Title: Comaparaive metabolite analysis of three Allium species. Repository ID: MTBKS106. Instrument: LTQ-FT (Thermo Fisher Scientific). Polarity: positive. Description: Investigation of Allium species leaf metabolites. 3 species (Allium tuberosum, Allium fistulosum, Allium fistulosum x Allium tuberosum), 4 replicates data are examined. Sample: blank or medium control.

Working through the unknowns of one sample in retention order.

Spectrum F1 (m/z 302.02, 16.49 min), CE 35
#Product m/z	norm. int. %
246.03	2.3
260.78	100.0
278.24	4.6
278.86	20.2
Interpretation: Likely inorganic or metal-containing ion. Confidence 0.65.

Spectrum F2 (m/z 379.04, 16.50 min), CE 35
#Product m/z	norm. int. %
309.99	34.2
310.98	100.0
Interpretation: Likely inorganic or metal-containing ion. This scan alone may not settle the call. Confidence 0.78.

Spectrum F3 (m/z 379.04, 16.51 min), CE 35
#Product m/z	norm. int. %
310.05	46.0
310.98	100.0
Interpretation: Likely inorganic or metal-containing ion. This scan alone may not settle the call. Confidence 0.78.

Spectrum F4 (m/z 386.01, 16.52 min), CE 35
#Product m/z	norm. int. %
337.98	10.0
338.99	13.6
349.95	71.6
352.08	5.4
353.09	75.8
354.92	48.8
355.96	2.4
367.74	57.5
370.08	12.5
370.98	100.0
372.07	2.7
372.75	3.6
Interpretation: Likely inorganic or metal-containing ion. Confidence 0.65.

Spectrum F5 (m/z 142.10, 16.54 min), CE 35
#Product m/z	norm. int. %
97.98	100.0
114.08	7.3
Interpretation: Ion formula probably C6H12N3O+. This scan alone may not settle the call.

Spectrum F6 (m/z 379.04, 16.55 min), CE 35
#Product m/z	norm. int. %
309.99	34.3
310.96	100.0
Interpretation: Likely inorganic or metal-containing ion. This scan alone may not settle the call. Confidence 0.78.

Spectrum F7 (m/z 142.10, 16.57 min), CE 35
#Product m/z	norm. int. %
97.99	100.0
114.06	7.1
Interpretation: Ion formula probably C6H12N3O+. This scan alone may not settle the call.

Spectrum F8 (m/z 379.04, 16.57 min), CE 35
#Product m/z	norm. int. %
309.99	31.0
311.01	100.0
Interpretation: Likely inorganic or metal-containing ion. This scan alone may not settle the call. Confidence 0.78.

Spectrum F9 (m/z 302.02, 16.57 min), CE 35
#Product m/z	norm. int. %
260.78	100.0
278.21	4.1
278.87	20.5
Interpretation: Likely inorganic or metal-containing ion. Confidence 0.65.

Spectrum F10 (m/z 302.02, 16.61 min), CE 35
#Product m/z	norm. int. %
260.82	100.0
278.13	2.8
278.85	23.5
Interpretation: Likely inorganic or metal-containing ion. Confidence 0.65.

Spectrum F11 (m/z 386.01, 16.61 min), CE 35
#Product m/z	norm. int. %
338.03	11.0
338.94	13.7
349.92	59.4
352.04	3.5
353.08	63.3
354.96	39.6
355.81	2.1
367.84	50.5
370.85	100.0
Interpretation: Likely inorganic or metal-containing ion. Confidence 0.65.

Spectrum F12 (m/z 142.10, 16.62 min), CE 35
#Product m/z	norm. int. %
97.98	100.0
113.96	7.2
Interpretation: Ion formula probably C6H12N3O+.

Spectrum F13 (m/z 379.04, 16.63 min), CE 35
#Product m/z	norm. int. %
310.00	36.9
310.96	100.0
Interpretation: Likely inorganic or metal-containing ion. This scan alone may not settle the call. Confidence 0.78.

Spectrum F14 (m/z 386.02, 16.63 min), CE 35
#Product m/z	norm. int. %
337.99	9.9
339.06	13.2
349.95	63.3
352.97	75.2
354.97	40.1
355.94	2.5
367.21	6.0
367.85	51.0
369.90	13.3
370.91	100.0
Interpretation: Likely inorganic or metal-containing ion. Confidence 0.65.

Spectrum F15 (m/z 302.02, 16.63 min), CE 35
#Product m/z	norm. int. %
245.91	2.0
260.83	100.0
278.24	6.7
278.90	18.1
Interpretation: Likely inorganic or metal-containing ion. Confidence 0.65.

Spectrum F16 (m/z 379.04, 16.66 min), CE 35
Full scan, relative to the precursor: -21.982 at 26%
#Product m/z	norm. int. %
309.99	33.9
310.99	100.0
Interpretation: Likely inorganic or metal-containing ion. This scan alone may not settle the call. Confidence 0.78.

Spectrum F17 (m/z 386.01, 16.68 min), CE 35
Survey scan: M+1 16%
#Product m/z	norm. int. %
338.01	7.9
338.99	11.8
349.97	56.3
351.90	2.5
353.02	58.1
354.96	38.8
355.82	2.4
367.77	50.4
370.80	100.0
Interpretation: Likely inorganic or metal-containing ion. Confidence 0.65.

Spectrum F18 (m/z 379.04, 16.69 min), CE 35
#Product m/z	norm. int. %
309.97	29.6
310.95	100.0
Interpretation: Likely inorganic or metal-containing ion. This scan alone may not settle the call. Confidence 0.78.

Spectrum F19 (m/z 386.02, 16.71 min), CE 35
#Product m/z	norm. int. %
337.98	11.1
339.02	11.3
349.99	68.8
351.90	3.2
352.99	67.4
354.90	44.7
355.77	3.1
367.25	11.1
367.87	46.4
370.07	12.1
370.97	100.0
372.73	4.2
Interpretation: Likely inorganic or metal-containing ion. This scan alone may not settle the call. Confidence 0.78.
